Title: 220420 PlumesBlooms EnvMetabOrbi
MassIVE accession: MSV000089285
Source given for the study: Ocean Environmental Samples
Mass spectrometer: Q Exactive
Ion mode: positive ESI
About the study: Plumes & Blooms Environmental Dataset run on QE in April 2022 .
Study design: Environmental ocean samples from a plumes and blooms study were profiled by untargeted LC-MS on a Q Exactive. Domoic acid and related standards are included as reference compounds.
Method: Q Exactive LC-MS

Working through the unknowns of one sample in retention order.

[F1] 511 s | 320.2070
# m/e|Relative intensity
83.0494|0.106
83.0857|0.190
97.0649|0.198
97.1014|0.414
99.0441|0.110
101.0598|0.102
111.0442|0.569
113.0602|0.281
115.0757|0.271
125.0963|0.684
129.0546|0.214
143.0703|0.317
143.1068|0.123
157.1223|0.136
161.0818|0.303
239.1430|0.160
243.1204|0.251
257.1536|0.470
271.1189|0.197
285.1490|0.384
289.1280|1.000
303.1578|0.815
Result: Ion C15H30NO6+, likely [M+NH4]+ of C15H26O6; structure open. A better scan would help confirm this. Confidence 0.93.
Fragment ions: 161.0818 C7H13O4+ (C8H17NO2 lost); 157.1223 C9H17O2+ (C6H13NO4 lost); 143.1068 C8H15O2+ (C7H15NO4 lost); 143.0703 C7H11O3+ (C8H19NO3 lost); 129.0546 C6H9O3+ (C9H21NO3 lost); 125.0963 C8H13O+ (C7H17NO5 lost); 115.0757 C6H11O2+; 113.0602 C6H9O2+; 111.0442 C6H7O2+; 101.0598 C5H9O2+; 99.0441 C5H7O2+; 97.1014 C7H13+; 97.0649 C6H9O+; 83.0857 C6H11+; 83.0494 C5H7O+

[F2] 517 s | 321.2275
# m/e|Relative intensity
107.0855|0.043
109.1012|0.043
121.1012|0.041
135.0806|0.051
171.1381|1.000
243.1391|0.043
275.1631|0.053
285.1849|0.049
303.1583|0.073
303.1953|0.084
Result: Ion C16H33O6+, likely [M+H]+ of C16H32O6; structure open. Confidence 0.77.
Chance of each structure for C16H32O6 [M+H]+: 2-[2-[2-(2-hydroxyethoxy)ethoxy]ethoxy]ethyl octanoate, CCCCCCCC(=O)OCCOCCOCCOCCO (0.15); CCCCC(CC)C(=O)OCCOCCOCCOCCO (0.08); something else (0.77)
Fragment ions: 171.1381 C10H19O2+ (C6H14O4 lost); 135.0806 C9H11O+ (C7H22O5 lost); 121.1012 C9H13+; 109.1012 C8H13+; 107.0855 C8H11+

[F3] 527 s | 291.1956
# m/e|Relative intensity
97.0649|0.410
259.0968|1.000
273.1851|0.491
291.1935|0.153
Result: The ion is C18H27O3+. A better scan would help confirm this.

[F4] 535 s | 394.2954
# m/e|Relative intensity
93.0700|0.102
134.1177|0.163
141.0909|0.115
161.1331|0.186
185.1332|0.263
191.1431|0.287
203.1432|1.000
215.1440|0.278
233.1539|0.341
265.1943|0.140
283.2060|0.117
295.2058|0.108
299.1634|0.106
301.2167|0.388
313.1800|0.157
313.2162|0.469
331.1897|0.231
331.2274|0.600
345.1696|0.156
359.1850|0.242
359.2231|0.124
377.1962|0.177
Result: Ion C23H40NO4+, likely [M+NH4]+ of C23H36O4; structure open. Confidence 0.84.
Fragment ions: 331.2274 C21H31O3+ (C2H9NO lost); 313.2162 C21H29O2+ (C2H11NO2 lost); 301.2167 C20H29O2+ (C3H11NO2 lost); 295.2058 C21H27O+ (C2H13NO3 lost); 283.2060 C20H27O+ (C3H13NO3 lost); 233.1539 C15H21O2+ (C8H19NO2 lost); 215.1440 C15H19O+ (C8H21NO3 lost); 203.1432 C14H19O+ (C9H21NO3 lost); 191.1431 C13H19O+; 185.1332 C14H17+; 161.1331 C12H17+; 141.0909 C8H13O2+; 93.0700 C7H9+

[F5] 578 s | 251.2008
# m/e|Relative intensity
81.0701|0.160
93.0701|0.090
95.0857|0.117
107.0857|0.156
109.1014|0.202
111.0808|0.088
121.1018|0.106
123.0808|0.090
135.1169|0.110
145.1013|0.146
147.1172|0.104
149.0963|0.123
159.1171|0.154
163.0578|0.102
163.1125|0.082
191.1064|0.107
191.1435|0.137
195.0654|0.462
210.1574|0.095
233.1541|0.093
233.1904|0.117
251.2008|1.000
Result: The ion is C16H27O2+. Confidence 0.99.
Chance of each structure for C16H26O2 [M+H]+: CC1(C=O)CCCC2(C)C1CCC1(C)OCCC12 (0.06); CC1(C)CCCC2(C)C1CC(=O)C1(C)OCCC12 (0.05); Sclareolide, CC1(C)CCCC2(C)C1CCC1(C)OC(=O)CC12 (0.04); something else (0.85)
Fragment ions: 251.2008 C16H27O2+ precursor; 233.1904 C16H25O+ (H2O lost); 191.1435 C13H19O+ (C3H8O lost); 163.1125 C11H15O+ (C5H12O lost); 149.0963 C10H13O+ (C6H14O lost); 147.1172 C11H15+ (C5H12O2 lost); 135.1169 C10H15+ (C6H12O2 lost); 123.0808 C8H11O+ (C8H16O lost); 121.1018 C9H13+ (C7H14O2 lost); 111.0808 C7H11O+ (C9H16O lost); 109.1014 C8H13+ (C8H14O2 lost); 107.0857 C8H11+ (C8H16O2 lost); 95.0857 C7H11+ (C9H16O2 lost); 93.0701 C7H9+ (C9H18O2 lost); 81.0701 C6H9+ (C10H18O2 lost)

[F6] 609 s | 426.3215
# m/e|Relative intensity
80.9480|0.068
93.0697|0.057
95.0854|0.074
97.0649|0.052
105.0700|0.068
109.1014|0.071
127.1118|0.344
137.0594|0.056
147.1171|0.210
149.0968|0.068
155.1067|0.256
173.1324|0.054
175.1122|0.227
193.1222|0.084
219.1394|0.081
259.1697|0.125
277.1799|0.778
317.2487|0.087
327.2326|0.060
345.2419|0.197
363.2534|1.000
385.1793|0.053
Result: Best ion formula, uncertain: C24H44NO5+. Confidence 0.85.
Fragment ions: 363.2534 C22H35O4+ (C2H9NO lost); 345.2419 C22H33O3+ (C2H11NO2 lost); 327.2326 C22H31O2+ (C2H13NO3 lost); 317.2487 C21H33O2+ (C3H11NO3 lost); 193.1222 C12H17O2+; 175.1122 C12H15O+; 173.1324 C13H17+; 155.1067 C9H15O2+; 149.0968 C10H13O+; 147.1171 C11H15+; 137.0594 C8H9O2+; 127.1118 C8H15O+; 109.1014 C8H13+; 105.0700 C8H9+; 97.0649 C6H9O+; 95.0854 C7H11+; 93.0697 C7H9+

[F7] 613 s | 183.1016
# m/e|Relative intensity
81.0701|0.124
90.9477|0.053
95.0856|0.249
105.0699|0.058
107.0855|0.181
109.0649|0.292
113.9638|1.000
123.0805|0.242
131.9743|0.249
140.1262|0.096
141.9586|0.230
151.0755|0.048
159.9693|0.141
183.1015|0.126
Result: The ion is C10H15O3+. Possibly formed in the source. Much of the strong signal is not assigned to this ion.

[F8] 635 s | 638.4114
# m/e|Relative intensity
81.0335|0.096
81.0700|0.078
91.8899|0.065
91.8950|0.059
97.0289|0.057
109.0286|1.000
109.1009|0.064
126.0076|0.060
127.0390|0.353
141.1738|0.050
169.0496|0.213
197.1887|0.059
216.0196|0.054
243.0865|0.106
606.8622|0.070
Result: Low-mass fragments fit 169.0496 C8H9O4+, 127.0390 C6H7O3+, 109.1009 C8H13+, 109.0286 C6H5O2+, 97.0289 C5H5O2+, 81.0700 C6H9+, 81.0335 C5H5O+. No confident formula. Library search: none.

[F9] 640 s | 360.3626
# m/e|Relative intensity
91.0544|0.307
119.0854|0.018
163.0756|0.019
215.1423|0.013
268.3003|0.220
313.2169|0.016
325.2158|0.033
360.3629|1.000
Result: Cetalkonium, CCCCCCCCCCCCCCCC[N+](C)(C)Cc1ccccc1 or a close isomer (C25H46N, [M]+). Likely class: Benzene and substituted derivatives. A better scan would help confirm this. Confidence 0.93.
Chance of each structure for C25H46N [M]+: Cetalkonium, CCCCCCCCCCCCCCCC[N+](C)(C)Cc1ccccc1 (0.44); something else (0.56)
Fragment ions: 360.3629 C25H46N+ precursor; 268.3003 C18H38N+ (C7H8 lost); 119.0854 C9H11+; 91.0544 C7H7+

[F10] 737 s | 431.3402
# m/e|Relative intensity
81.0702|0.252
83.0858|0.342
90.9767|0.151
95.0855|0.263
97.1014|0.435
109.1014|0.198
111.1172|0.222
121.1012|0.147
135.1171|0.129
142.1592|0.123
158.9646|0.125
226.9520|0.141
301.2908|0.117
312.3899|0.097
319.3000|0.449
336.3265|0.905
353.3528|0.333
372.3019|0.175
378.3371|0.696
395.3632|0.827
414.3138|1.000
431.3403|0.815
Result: Losses from the precursor: NH3 to 414.3138, HCl to 395.3632. Low-mass fragments fit 142.1592 C9H20N+, 135.1171 C10H15+, 121.1012 C9H13+, 111.1172 C8H15+, 109.1014 C8H13+, 97.1014 C7H13+, 95.0855 C7H11+, 83.0858 C6H11+, 81.0702 C6H9+. Ranked ion formulas (unconfirmed): C24H48ClN2O2+ (score 0.15, explains 76%). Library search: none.
